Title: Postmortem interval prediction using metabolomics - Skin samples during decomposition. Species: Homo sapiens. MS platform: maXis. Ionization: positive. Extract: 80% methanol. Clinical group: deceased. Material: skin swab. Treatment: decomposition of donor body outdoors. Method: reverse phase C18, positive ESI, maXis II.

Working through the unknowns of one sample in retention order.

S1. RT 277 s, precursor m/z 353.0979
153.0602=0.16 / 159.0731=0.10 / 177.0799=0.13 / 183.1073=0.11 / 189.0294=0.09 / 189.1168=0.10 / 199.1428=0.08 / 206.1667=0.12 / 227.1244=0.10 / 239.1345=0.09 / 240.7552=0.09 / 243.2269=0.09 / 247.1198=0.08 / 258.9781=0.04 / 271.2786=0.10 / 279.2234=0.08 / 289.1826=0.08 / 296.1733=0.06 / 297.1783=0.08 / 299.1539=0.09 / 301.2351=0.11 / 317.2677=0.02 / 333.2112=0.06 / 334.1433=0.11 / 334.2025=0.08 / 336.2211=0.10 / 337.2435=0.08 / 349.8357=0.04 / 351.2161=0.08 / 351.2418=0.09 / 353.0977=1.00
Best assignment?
Best ion formula, uncertain: C18H18NaO6+. Another ion of the same compound would help confirm this.

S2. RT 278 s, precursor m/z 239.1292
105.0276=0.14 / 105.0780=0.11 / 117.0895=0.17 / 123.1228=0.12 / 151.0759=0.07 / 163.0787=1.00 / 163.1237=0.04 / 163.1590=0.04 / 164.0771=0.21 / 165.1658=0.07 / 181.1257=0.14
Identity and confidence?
The ion is C13H19O4+. A better scan would help confirm this. Much of the strong signal is not assigned to this ion.

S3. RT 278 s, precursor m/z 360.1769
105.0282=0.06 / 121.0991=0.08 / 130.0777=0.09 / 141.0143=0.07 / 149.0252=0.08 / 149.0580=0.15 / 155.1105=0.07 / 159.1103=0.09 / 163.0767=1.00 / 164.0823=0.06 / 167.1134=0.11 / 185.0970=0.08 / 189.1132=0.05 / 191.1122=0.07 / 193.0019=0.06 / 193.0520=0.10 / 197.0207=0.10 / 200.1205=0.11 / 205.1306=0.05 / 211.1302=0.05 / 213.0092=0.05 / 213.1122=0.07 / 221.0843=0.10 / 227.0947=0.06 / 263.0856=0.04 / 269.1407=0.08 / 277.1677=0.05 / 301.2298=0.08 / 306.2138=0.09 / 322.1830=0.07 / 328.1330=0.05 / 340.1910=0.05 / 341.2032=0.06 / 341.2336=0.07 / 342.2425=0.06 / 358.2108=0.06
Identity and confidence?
Best ion formula, uncertain: C20H26NO5+. A better scan would help confirm this. (p = 0.87).
Peak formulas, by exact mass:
  213.1122 = C11H17O4+
  189.1132 = C9H17O4+
  185.0970 = C13H13O+
  163.0767 = C10H11O2+
  149.0252 = C8H5O3+

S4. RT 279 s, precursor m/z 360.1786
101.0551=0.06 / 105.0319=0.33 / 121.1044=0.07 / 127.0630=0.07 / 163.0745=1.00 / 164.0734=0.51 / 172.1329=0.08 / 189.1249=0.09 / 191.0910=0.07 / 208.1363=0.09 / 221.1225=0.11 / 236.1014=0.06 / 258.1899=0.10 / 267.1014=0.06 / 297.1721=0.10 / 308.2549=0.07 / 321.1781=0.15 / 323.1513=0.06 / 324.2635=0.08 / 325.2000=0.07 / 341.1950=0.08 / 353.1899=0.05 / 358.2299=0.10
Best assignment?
Likely Di(propylene glycol) dibenzoate, CC(COCC(C)OC(=O)c1ccccc1)OC(=O)c1ccccc1 or a close isomer (C20H22O5, [M+NH4]+). Class: Benzene and substituted derivatives. A better scan would help confirm this. (p = 0.79).
Candidates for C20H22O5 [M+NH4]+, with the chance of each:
  Di(propylene glycol) dibenzoate, CC(COCC(C)OC(=O)c1ccccc1)OC(=O)c1ccccc1, p=0.46
  2-(2-benzoyloxypropoxy)propyl benzoate, CC(COC(=O)c1ccccc1)OCC(C)OC(=O)c1ccccc1, p=0.19
  2-(1-benzoyloxypropan-2-yloxy)propyl benzoate, CC(COC(=O)c1ccccc1)OC(C)COC(=O)c1ccccc1, p=0.09
  3-(3-benzoyloxypropoxy)propyl benzoate, O=C(OCCCOCCCOC(=O)c1ccccc1)c1ccccc1, p=0.08
  other, p=0.18
Peak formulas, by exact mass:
  267.1014 = C17H15O3+ (loss of C3H11NO2)
  191.0910 = C8H15O5+
  172.1329 = C9H18NO2+
  163.0745 = C10H11O2+
  105.0319 = C7H5O+

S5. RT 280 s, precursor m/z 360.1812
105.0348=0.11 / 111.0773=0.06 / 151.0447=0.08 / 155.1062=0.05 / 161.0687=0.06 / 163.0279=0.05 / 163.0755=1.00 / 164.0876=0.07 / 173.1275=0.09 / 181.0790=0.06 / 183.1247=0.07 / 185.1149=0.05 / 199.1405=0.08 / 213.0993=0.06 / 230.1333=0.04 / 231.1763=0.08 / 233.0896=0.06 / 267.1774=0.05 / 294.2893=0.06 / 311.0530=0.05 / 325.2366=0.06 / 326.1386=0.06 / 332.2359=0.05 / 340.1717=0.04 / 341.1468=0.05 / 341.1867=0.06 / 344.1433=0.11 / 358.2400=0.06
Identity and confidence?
Best ion formula, uncertain: C20H26NO5+. A better scan would help confirm this. (p = 0.87).
Peak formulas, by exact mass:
  326.1386 = C19H20NO4+ (loss of CH6O)
  267.1774 = C19H23O+ (loss of CH3NO4)
  231.1763 = C16H23O+
  163.0755 = C10H11O2+
  155.1062 = C9H15O2+
  105.0348 = C7H5O+

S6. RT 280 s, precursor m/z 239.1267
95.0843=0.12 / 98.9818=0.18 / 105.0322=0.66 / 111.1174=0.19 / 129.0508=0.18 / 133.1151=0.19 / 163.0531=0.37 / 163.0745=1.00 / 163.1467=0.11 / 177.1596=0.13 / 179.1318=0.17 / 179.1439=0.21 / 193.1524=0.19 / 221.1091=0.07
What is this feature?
C13H19O4+; most likely C13H18O4 as [M+H]+. No structure assigned. A better scan would help confirm this. (p = 0.88).
Candidates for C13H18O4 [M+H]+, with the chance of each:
  1-(2-hydroxypropoxy)propan-2-yl benzoate, CC(O)COCC(C)OC(=O)c1ccccc1, p=0.30
  1-(1-hydroxypropan-2-yloxy)propan-2-yl benzoate, CC(CO)OCC(C)OC(=O)c1ccccc1, p=0.07
  other, p=0.63
Peak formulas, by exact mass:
  163.0745 = C10H11O2+ (loss of C3H8O2)
  111.1174 = C8H15+
  105.0322 = C7H5O+
  95.0843 = C7H11+

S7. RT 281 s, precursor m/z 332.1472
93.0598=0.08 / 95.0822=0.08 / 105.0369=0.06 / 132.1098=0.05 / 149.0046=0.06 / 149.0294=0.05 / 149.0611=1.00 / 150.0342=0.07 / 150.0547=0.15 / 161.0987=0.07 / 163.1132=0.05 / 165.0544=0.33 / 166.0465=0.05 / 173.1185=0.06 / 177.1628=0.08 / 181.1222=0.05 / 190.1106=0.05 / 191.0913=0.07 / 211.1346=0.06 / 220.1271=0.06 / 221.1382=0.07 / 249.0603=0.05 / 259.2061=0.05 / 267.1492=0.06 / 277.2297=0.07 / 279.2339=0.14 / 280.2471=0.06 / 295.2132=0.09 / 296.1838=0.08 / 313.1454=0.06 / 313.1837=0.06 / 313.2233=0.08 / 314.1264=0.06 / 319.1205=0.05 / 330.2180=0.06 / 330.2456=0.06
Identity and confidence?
Best ion formula, uncertain: C18H22NO5+. (p = 0.52).
Peak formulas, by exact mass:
  211.1346 = C12H19O3+
  191.0913 = C8H15O5+
  181.1222 = C11H17O2+
  173.1185 = C9H17O3+
  165.0544 = C9H9O3+
  163.1132 = C11H15O+
  150.0547 = C8H8NO2+
  149.0611 = C9H9O2+

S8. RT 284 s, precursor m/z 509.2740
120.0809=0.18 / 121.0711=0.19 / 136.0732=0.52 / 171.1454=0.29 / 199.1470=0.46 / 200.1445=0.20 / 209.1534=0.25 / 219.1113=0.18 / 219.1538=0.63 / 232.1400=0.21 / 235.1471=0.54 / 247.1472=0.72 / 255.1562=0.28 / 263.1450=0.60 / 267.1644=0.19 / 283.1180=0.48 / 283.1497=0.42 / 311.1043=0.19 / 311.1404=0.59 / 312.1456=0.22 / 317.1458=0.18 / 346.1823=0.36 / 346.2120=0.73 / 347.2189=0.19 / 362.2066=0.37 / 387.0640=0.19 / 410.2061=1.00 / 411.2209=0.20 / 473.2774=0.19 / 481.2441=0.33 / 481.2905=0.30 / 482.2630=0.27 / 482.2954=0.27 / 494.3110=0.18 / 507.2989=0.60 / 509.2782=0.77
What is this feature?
Best ion formula, uncertain: C28H37N4O5+. (p = 0.54).
Peak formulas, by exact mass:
  509.2782 = C28H37N4O5+ (precursor)
  482.2630 = C27H36N3O5+ (loss of HCN)
  481.2441 = C26H33N4O5+ (loss of C2H4)
  410.2061 = C23H28N3O4+ (loss of C5H9NO)
  362.2066 = C19H28N3O4+
  347.2189 = C21H31O4+
  346.2120 = C19H28N3O3+
  346.1823 = C23H24NO2+
  311.1404 = C18H19N2O3+
  311.1043 = C17H15N2O4+
  283.1497 = C22H19+
  283.1180 = C15H15N4O2+
  267.1644 = C9H23N4O5+
  263.1450 = C19H19O+
  247.1472 = C19H19+
  235.1471 = C18H19+
  209.1534 = C13H21O2+
  200.1445 = C14H18N+
  199.1470 = C15H19+
  120.0809 = C8H10N+

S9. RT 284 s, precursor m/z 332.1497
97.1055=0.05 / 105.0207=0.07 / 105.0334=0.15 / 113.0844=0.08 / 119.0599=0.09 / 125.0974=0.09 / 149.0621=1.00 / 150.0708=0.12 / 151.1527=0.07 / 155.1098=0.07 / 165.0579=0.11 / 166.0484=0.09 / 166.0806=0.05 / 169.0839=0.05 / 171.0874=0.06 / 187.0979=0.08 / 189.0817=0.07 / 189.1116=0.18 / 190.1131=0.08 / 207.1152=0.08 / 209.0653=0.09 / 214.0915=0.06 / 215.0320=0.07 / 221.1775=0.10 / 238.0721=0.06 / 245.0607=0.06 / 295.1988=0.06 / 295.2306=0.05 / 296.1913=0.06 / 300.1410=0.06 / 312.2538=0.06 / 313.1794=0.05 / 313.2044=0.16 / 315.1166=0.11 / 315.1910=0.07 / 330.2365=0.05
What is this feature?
The ion is C18H22NO5+. A better scan would help confirm this. Much of the strong signal is not assigned to this ion.

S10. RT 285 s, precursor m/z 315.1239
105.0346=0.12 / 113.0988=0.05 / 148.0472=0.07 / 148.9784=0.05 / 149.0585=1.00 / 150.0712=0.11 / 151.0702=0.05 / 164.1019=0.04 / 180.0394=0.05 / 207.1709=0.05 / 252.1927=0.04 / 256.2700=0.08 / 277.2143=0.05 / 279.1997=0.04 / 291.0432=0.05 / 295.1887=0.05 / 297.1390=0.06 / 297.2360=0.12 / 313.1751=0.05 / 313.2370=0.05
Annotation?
[M+H]+ of C18H18O5; a weak lead is Diethylene glycol dibenzoate, O=C(OCCOCCOC(=O)c1ccccc1)c1ccccc1 or something close to it. (p = 0.57).
Candidates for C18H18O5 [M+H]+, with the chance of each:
  Diethylene glycol dibenzoate, O=C(OCCOCCOC(=O)c1ccccc1)c1ccccc1, p=0.43
  other, p=0.57
Peak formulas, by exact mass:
  149.0585 = C9H9O2+
  105.0346 = C7H5O+

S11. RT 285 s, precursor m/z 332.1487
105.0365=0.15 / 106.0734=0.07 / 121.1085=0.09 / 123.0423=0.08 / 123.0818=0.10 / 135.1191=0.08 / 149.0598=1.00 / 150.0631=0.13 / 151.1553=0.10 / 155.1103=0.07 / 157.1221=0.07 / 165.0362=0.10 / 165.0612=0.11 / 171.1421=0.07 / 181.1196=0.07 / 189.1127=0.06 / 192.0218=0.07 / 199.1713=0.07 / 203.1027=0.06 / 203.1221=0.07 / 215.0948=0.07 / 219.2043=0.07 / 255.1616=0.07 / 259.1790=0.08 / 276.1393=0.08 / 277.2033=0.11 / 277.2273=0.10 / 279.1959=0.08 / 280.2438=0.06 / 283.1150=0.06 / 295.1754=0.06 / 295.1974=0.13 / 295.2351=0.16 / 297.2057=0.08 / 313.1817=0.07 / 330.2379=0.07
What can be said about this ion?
Best ion formula, uncertain: C18H22NO5+. Much of the strong signal is not assigned to this ion.

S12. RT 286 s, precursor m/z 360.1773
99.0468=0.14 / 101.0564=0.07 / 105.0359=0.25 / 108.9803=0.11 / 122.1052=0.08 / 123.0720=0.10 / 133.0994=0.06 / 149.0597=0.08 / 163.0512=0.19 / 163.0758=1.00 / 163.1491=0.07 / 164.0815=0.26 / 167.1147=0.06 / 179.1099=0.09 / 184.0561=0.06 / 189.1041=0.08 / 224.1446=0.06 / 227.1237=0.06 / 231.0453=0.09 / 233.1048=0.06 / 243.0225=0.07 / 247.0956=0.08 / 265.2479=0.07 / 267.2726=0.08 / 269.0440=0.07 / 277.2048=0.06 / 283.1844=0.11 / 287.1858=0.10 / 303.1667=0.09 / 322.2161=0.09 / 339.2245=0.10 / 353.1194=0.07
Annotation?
Best ion formula, uncertain: C20H26NO5+. A better scan would help confirm this.

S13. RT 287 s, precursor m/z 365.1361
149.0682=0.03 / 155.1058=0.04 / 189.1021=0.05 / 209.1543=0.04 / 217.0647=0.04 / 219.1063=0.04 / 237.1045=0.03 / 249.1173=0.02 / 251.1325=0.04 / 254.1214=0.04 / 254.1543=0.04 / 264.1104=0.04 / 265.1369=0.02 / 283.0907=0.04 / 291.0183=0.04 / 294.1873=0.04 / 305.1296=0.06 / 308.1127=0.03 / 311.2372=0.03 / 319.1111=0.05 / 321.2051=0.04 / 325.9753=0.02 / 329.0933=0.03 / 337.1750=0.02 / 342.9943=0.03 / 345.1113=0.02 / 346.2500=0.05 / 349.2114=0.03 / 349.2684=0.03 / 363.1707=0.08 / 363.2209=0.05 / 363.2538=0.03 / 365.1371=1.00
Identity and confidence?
The ion is C20H22NaO5+. Another ion of the same compound would help confirm this.

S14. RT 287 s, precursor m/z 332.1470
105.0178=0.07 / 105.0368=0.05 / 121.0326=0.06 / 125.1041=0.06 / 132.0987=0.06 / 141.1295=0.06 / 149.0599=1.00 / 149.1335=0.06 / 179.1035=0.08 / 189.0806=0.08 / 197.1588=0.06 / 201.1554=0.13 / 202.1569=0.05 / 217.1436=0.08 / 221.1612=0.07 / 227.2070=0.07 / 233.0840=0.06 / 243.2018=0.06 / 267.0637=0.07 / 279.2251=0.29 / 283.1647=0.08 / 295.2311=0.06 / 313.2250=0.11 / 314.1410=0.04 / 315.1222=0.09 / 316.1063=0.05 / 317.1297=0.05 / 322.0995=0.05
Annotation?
Best ion formula, uncertain: C18H22NO5+. A better scan would help confirm this. (p = 0.78).
Peak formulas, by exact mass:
  315.1222 = C18H19O5+ (loss of NH3)
  314.1410 = C18H20NO4+ (loss of H2O)
  149.1335 = C11H17+
  149.0599 = C9H9O2+
  105.0178 = C3H5O4+

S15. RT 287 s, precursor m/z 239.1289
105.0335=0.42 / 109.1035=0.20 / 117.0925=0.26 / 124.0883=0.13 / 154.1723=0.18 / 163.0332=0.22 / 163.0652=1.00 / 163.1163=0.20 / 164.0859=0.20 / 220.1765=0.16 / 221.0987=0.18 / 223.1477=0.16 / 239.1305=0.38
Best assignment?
The ion is C13H19O4+. A better scan would help confirm this. Much of the strong signal is not assigned to this ion.

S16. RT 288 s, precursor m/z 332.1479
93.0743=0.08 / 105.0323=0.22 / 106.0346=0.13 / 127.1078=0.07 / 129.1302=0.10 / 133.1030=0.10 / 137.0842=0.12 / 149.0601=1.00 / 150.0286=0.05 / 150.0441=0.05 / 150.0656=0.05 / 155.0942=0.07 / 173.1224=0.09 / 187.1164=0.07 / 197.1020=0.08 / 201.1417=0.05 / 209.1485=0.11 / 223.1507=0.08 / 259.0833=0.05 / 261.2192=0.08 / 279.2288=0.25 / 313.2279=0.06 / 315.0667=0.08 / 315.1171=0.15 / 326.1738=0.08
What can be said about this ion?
Best ion formula, uncertain: C18H22NO5+. (p = 0.57).
Candidates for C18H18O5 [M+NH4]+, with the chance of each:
  Diethylene glycol dibenzoate, O=C(OCCOCCOC(=O)c1ccccc1)c1ccccc1, p=0.15
  other, p=0.85
Peak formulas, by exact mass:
  223.1507 = C17H19+
  149.0601 = C9H9O2+
  133.1030 = C10H13+
  105.0323 = C7H5O+
